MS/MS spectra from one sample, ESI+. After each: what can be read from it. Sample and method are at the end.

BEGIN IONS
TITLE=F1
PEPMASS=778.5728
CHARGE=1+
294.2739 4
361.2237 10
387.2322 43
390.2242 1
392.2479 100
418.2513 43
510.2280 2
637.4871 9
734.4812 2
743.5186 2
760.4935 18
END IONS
Ion formula probably C45H81NO7P+. This scan alone may not settle the call. Observed at 21.8 min.
Annotated peaks: 387.2322: C27H31O2+; 392.2479: C23H37O3P+•; 418.2513: C24H37NO3P+

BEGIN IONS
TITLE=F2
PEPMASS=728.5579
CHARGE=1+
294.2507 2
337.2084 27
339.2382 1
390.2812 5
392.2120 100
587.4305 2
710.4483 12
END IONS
Ion formula probably C41H79NO7P+. This scan alone may not settle the call. Observed at 22.0 min.

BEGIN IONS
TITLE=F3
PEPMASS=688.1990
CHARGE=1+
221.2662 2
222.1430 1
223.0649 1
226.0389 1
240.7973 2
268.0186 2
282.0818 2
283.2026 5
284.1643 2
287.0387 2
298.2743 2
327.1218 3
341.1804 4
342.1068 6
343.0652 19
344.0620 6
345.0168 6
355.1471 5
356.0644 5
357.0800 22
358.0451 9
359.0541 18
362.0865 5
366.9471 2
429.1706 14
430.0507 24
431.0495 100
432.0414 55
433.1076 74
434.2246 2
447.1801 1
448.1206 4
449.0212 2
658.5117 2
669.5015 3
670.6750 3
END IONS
Candidate ion formulas, none certain: C29H39NO16P+, score 0.15. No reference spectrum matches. Observed at 21.7 min.

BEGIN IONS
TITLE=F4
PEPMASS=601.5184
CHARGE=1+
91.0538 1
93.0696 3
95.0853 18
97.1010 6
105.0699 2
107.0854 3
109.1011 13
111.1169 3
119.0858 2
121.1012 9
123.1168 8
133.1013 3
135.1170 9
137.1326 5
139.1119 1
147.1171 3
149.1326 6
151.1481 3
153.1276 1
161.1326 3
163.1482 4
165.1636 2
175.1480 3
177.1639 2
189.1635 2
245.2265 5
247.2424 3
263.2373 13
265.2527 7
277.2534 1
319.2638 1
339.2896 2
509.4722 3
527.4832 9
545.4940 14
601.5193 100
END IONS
Ion formula probably C39H69O4+. Observed at 22.4 min.
Annotated peaks: 91.0538: C7H7+; 93.0696: C7H9+; 95.0853: C7H11+; 97.1010: C7H13+; 105.0699: C8H9+; 107.0854: C8H11+; 109.1011: C8H13+; 111.1169: C8H15+; 119.0858: C9H11+; 121.1012: C9H13+; 123.1168: C9H15+; 133.1013: C10H13+; 135.1170: C10H15+; 137.1326: C10H17+; 139.1119: C9H15O+; 147.1171: C11H15+; 149.1326: C11H17+; 151.1481: C11H19+; 153.1276: C10H17O+; 161.1326: C12H17+; 163.1482: C12H19+; 165.1636: C12H21+; 175.1480: C13H19+; 177.1639: C13H21+; 189.1635: C14H21+; 245.2265: C18H29+; 247.2424: C18H31+; 263.2373: C18H31O+; 265.2527: C18H33O+; 277.2534: C19H33O+; 319.2638: C21H35O2+; 339.2896: C21H39O3+; 509.4722: C36H61O+ (C3H8O3 lost); 527.4832: C36H63O2+ (C3H6O2 lost); 545.4940: C36H65O3+ (C3H4O lost); 601.5193: C39H69O4+ precursor

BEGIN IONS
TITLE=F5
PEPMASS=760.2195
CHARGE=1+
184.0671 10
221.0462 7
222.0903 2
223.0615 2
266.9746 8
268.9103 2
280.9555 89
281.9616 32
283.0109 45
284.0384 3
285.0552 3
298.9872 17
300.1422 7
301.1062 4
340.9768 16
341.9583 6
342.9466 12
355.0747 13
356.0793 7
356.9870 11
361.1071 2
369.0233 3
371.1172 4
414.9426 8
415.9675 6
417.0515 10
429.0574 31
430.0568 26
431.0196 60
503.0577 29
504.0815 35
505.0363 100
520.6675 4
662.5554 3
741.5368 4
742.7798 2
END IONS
Likely siloxane background ion. This scan alone may not settle the call. Observed at 22.8 min.

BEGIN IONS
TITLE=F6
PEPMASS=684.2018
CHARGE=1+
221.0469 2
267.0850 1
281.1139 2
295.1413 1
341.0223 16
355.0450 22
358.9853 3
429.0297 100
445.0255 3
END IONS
Likely siloxane background ion. This scan alone may not settle the call. Observed at 21.7 min.

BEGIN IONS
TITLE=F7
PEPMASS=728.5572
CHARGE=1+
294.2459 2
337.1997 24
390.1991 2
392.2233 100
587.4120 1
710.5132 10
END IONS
Ion formula probably C41H79NO7P+. This scan alone may not settle the call. Observed at 22.1 min.

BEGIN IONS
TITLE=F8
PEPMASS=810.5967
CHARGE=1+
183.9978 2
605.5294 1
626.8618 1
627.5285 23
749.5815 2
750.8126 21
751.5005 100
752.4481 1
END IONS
The ion is C44H86NNaO8P+. This scan alone may not settle the call. Much of the strong signal is not assigned to this ion. Observed at 21.9 min.

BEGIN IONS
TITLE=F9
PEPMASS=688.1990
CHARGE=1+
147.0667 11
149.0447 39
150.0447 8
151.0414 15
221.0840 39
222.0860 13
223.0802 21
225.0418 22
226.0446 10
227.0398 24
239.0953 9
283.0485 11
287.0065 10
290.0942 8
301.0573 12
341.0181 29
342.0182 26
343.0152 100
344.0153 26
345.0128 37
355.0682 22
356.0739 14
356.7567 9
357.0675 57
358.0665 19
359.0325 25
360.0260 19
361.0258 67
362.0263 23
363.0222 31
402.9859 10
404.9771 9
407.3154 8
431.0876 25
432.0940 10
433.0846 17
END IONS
Low-mass fragments fit 149.0447 C5H9O5+, 147.0667 C7H7N4+. No formula scored well. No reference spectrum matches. Observed at 21.7 min.

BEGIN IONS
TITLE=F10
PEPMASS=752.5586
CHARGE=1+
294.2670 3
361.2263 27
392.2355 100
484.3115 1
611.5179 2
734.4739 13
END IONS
Ion formula probably C43H79NO7P+. This scan alone may not settle the call. Observed at 21.9 min.
Annotated peaks: 361.2263: C21H31NO4+•; 392.2355: C22H35NO3P+

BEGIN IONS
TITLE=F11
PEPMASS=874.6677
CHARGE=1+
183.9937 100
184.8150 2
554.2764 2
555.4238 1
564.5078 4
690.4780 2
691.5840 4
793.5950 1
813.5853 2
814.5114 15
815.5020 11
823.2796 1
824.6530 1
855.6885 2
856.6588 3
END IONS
Ion formula probably C52H93NO7P+. This scan alone may not settle the call. Observed at 22.6 min.

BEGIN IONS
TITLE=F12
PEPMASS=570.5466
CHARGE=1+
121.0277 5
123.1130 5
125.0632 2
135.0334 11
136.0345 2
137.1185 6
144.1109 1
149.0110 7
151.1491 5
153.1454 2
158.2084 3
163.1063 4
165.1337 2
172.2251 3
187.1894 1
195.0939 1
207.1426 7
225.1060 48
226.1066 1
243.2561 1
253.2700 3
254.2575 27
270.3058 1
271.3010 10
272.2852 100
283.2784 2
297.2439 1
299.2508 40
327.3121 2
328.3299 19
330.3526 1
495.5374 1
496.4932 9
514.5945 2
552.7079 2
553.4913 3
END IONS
Ion formula probably C35H72NO4+. This scan alone may not settle the call. Much of the strong signal is not assigned to this ion. Observed at 22.6 min.

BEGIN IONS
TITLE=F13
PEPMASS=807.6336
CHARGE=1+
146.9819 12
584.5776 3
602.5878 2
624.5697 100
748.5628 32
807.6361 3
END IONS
A weak lead: SM 40:2;O2, C45H89N2O6P, [M+Na]+. Observed at 22.3 min.
Annotated peaks: 146.9819: C2H5NaO4P+; 748.5628: C42H80NNaO6P+ (C3H9N lost); 807.6361: C45H89N2NaO6P+ precursor

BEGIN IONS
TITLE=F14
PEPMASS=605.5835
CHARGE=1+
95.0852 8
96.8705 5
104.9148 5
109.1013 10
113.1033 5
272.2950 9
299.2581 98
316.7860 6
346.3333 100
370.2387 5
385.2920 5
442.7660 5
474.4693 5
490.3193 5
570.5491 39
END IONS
Losses from the precursor: H2O + NH3 to 570.5491. Low-mass fragments fit 109.1013 C8H13+, 95.0852 C7H11+. No formula scored well. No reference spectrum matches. Observed at 22.6 min.

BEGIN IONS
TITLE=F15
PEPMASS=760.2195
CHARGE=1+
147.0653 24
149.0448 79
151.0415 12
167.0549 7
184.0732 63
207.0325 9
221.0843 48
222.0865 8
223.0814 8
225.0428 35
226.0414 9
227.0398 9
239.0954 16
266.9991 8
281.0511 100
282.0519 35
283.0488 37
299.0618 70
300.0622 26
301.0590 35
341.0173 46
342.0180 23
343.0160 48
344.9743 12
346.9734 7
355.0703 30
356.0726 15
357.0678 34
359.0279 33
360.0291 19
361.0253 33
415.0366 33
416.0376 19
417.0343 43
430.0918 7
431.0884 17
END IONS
Low-mass fragments fit 149.0448 C5H9O5+, 147.0653 C6H11O4+. No formula scored well. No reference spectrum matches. Observed at 22.7 min.

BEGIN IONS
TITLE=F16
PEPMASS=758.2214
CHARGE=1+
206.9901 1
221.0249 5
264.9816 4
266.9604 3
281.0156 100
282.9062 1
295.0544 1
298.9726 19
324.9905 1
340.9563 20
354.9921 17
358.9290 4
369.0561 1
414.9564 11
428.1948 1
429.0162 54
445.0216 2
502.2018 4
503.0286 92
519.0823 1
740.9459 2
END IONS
Likely siloxane background ion. This scan alone may not settle the call. Observed at 22.5 min.

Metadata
Organism: Homo sapiens
Mass spectrometer: LTQ Velos ETD
Method: LC-MS/MS lipidomics positive mode
Clinical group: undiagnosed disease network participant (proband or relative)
Material: blood plasma
Study: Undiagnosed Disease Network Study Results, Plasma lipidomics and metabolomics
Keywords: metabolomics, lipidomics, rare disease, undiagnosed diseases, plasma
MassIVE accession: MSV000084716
